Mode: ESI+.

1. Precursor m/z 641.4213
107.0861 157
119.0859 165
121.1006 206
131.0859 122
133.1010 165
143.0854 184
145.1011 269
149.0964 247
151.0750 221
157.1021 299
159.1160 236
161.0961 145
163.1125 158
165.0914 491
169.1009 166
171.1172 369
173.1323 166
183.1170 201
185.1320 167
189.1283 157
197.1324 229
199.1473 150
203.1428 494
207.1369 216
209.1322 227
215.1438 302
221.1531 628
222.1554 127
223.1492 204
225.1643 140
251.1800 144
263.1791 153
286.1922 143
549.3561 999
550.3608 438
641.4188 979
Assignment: Small ions: 173.1323 C13H17+, 171.1172 C13H15+, 169.1009 C13H13+, 165.0914 C10H13O2+, 149.0964 C10H13O+, 145.1011 C11H13+, 143.0854 C11H11+, 133.1010 C10H13+, 131.0859 C10H11+, 121.1006 C9H13+, 119.0859 C9H11+, 107.0861 C8H11+. Eluted at 6.5 min.

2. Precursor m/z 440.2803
91.0546 108 C7H7+
93.0704 45 C7H9+
97.1036 31
105.0701 92 C8H9+
107.0850 59 C8H11+
109.1019 47 C8H13+
119.0487 92 C8H7O+
119.0852 140 C9H11+
123.0444 161 C7H7O2+
131.0860 42 C10H11+
133.1021 55 C10H13+
136.0757 999 C8H10NO+
137.0796 71
143.0856 40 C11H11+
145.1021 34
147.0437 154 C9H7O2+
147.1178 91 C11H15+
148.0482 32
155.0096 36
159.1181 76
161.1338 84
165.0547 657 C9H9O3+
166.0572 111
173.1293 31
175.1474 52 C13H19+
182.0815 432 C9H12NO3+
183.0842 48
215.1761 34
222.1485 35
251.1763 36
259.2076 71
266.2834 107
267.2890 35
283.2461 40
284.2962 59
Assignment: C27H38NO4+; most likely C27H37NO4 as [M+H]+. No structure assigned. Class: Carboxylic acids and derivatives. Confidence 0.89. Eluted at 6.7 min.

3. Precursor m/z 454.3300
86.0967 154 C5H12N+
104.1071 999 C5H14NO+
105.1107 51
112.0760 48 C6H10NO+
116.0706 260 C5H10NO2+
124.9999 308 C2H6O4P+
158.0814 176 C7H12NO3+
166.0629 41 C5H13NO3P+
184.0735 884 C5H15NO4P+
185.0759 66
380.3169 120
381.3188 26
398.3274 217
399.3311 28
454.3297 397 precursor
Assignment: Probably LPC O-14:0, C22H48NO6P, as [M+H]+. Confidence 0.77. Eluted at 6.0 min.

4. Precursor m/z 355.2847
79.0539 160 C6H7+
81.0693 591 C6H9+
82.0739 68
83.0851 155 C6H11+
91.0544 247 C7H7+
93.0702 411 C7H9+
95.0853 999 C7H11+
97.0653 77 C6H9O+
97.1001 149
105.0698 104 C8H9+
107.0852 372 C8H11+
109.1009 462 C8H13+
111.0830 91
119.0855 268 C9H11+
121.1013 333 C9H13+
123.1187 116
133.1005 447 C10H13+
135.1175 218 C10H15+
136.1190 68
137.1311 184
147.1161 289 C11H15+
149.1327 263 C11H17+
151.1491 85 C11H19+
161.1345 265
162.1365 68
163.1492 403
165.1634 61 C12H21+
175.1488 251 C13H19+
177.1643 80 C13H21+
189.1632 113 C14H21+
203.1793 94
245.2272 396 C18H29+
246.2325 68
263.2361 510 C18H31O+ loss of C3H8O3
264.2367 80
337.2733 131 C21H37O3+ loss of H2O
Assignment: C21H39O4+; most likely C21H38O4 as [M+H]+. No structure assigned. Confidence 0.94. Eluted at 6.6 min.

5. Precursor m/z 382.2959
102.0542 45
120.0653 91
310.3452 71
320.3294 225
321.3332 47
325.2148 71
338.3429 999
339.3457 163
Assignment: Best ion formula, uncertain: C22H40NO4+. Some main peaks are unassigned, so the spectrum may be mixed. Eluted at 7.1 min.

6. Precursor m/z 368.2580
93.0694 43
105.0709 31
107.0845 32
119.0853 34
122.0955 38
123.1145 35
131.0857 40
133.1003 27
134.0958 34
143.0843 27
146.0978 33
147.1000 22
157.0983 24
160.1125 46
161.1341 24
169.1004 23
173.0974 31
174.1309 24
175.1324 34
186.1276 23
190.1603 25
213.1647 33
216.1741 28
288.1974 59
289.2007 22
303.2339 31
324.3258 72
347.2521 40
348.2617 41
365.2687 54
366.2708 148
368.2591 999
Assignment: Small ions: 160.1125 C11H14N+, 134.0958 C9H12N+, 131.0857 C10H11+, 119.0853 C9H11+, 93.0694 C7H9+. Eluted at 6.8 min.

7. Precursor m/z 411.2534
91.0546 77 C7H7+
93.0700 68 C7H9+
95.0849 36
105.0698 89 C8H9+
107.0847 46 C8H11+
117.0698 51 C9H9+
119.0867 83
121.1014 55 C9H13+
127.0380 31
131.0854 87 C10H11+
133.1003 111 C10H13+
135.1175 42 C10H15+
137.0600 36
139.0390 292 C7H7O3+
140.0428 31
143.0857 28
145.1009 54 C11H13+
147.1167 75 C11H15+
153.0182 999 C7H5O4+
154.0215 87
155.0327 38
157.1005 40 C12H13+
159.1157 67
161.1313 67
165.0549 88 C9H9O3+
171.1165 50 C13H15+
173.1328 79 C13H17+
175.1484 44 C13H19+
181.0493 88 C9H9O4+
187.1466 29
195.0651 44 C10H11O4+
201.1638 37
241.1955 63 C18H25+
243.2108 64 C18H27+
267.2106 34
411.2542 49 precursor
Assignment: [M+H]+ of C26H34O4; a weak lead is CCC=CCC=CCC=CCC=CCC=CCCCC(=O)c1c(O)cc(O)cc1O or something close to it. Confidence 0.52. Eluted at 6.7 min.
Chance of each structure: CCC=CCC=CCC=CCC=CCC=CCCCC(=O)c1c(O)cc(O)cc1O as [M+H]+, p=48%; CCCC(O)CC=CCC=CCC=CCC=CCCCC(=O)c1c(O)cc(O)cc1O as [M+H-H2O]+, p=3%; none of these, p=49%

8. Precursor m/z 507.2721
79.0540 30
81.0704 56 C6H9+
86.0970 55
91.0536 24
93.0706 66 C7H9+
95.0852 87 C7H11+
98.9841 112 H4O4P+
104.1070 369
105.0707 40 C8H9+
105.1098 26
107.0849 51 C8H11+
109.1016 32
119.0848 50 C9H11+
121.1019 67 C9H13+
125.0018 27
131.0866 23
133.1016 50 C10H13+
135.1172 62 C10H15+
145.1018 28
146.9823 122
147.1189 55
149.1326 45 C11H17+
155.0103 175 C3H8O5P+
161.1322 36
173.0213 65 C3H10O6P+
175.1479 27
184.0738 260 C9H12O4+•
243.2126 26
261.2223 66 C18H29O+
335.2592 692 C21H35O3+
336.2617 189
445.2697 999 C23H42O6P+ loss of CH2O3
446.2735 320
447.2738 50
504.3394 117
505.3486 54
Assignment: Probably LPG 18:3, C24H43O9P, as [M+H]+. Confidence 0.80. Eluted at 6.6 min.

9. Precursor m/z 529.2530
91.0531 44
95.0874 56
104.1061 69
119.0840 47
121.1019 61 C9H13+
131.0832 54
133.1024 72
176.9926 509 C3H7NaO5P+
184.0732 36
195.0035 999 C3H9NaO6P+
196.0075 56
258.1110 58
269.0415 225
313.2755 35
335.2567 395 C19H36NaO3+
336.2614 124
337.2668 50
341.3022 35
342.3114 55
359.2541 49
375.2500 129 C21H36NaO4+
437.2074 233
438.2129 41
455.2178 65
511.2442 68 C24H41NaO8P+ loss of H2O
526.4024 44
529.2526 717 precursor
Assignment: A weak lead: LPG 18:3, C24H43O9P, [M+Na]+. Confidence 0.52. Eluted at 6.6 min.

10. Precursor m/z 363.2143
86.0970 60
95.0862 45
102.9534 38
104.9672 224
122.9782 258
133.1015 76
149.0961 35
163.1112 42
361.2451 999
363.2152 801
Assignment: Small ions: 133.1015 C10H13+, 86.0970 C5H12N+. Eluted at 7.2 min.

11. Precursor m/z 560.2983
102.0550 999 C4H8NO2+
103.0579 40
105.0706 22
107.0845 25
119.0850 42 C9H11+
120.0655 66 C4H10NO3+
121.1016 22
129.0548 39
131.0852 25
133.1010 44 C10H13+
147.1156 28
171.1163 22
184.0745 35
203.1799 52 C15H23+
269.2269 35
361.2743 328 C23H37O3+
362.2761 96
388.2846 57 C24H38NO3+
389.2895 24
Assignment: C27H47NO9P+; most likely C27H46NO9P as [M+H]+. No structure assigned. Confidence 0.85. Eluted at 6.4 min.
Chance of each structure for C27H46NO9P [M+H]+: CCCCCC=CCC=CCC=CCC=CCCCC(=O)OC(CO)COP(=O)(O)OCCNCC(=O)O (in silico), p=5%; CCCCCC=CCC=CCC=CCC=CCCCC(=O)OC(CO)COP(=O)(O)OCC(N)C(=O)OC (in silico), p=5%; none of these, p=90%

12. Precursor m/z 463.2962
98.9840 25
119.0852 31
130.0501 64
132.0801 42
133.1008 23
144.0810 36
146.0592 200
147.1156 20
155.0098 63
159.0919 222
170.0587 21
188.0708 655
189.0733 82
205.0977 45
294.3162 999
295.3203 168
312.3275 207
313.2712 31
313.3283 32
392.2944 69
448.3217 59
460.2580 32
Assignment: Small ions: 159.0919 C10H11N2+, 130.0501 C5H8NO3+. Commonly read as 159.0919 (tryptophan immonium), though other structures fit. Eluted at 7.3 min.

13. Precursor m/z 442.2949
91.0558 62
93.0698 37
95.0521 26
95.0870 35
109.1005 22
112.9997 28
119.0475 100
121.1028 31
123.0440 148 C7H7O2+
124.0484 27
131.0852 50 C10H11+
133.0998 29
135.1151 47
136.0758 999 C8H10NO+
137.0795 102
138.0799 29
147.0438 174 C9H7O2+
149.1329 22
157.1017 22
159.1182 38
161.1309 53
165.0545 767 C9H9O3+
166.0589 52
173.1314 37
182.0814 365 C9H12NO3+
183.0847 56
261.2236 21
315.1248 22
Assignment: A weak lead: FA 18:3 amide of tyrosine, C27H39NO4, [M+H]+. Confidence 0.69. Eluted at 7.0 min.

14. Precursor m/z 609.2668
153.0173 23
199.0222 71 C6H8NaO6+
433.2348 999 C26H34NaO4+
434.2385 269
435.2444 74
449.1993 141
450.1992 41
465.2253 28
466.2389 22
537.2455 29
538.2570 137 C31H38O8+•
539.2640 39
551.2722 48
565.2814 61
567.2964 182
568.3002 67
569.3007 21
609.2648 156 precursor
Assignment: C32H42NaO10+; most likely C32H42O10 as [M+Na]+. No structure assigned. This scan alone may not settle the call. Confidence 0.82. Eluted at 6.8 min.

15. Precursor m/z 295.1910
79.0546 65 C6H7+
81.0692 95 C6H9+
95.0855 113 C7H11+
109.0646 101 C7H9O+
109.1005 58 C8H13+
119.0863 66 C9H11+
121.1019 53 C9H13+
135.0802 54 C9H11O+
137.0595 999 C8H9O2+
143.0860 59 C11H11+
151.0769 66
151.1113 138 C10H15O+
293.2132 114
Assignment: Best ion formula, uncertain: C17H27O4+. Another ion of the same compound would help confirm this. Confidence 0.90. Eluted at 6.2 min.

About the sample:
Organism or sample type: Kyphosus
Acquired on: maXis
Gut section: midgut
Extract: 50% MeOH/H2O
Material: gut digesta
Method: polar C18, ESI positive, DDA, maXis HD
Study: Fishgut Samples from Kona June 2019
Accession: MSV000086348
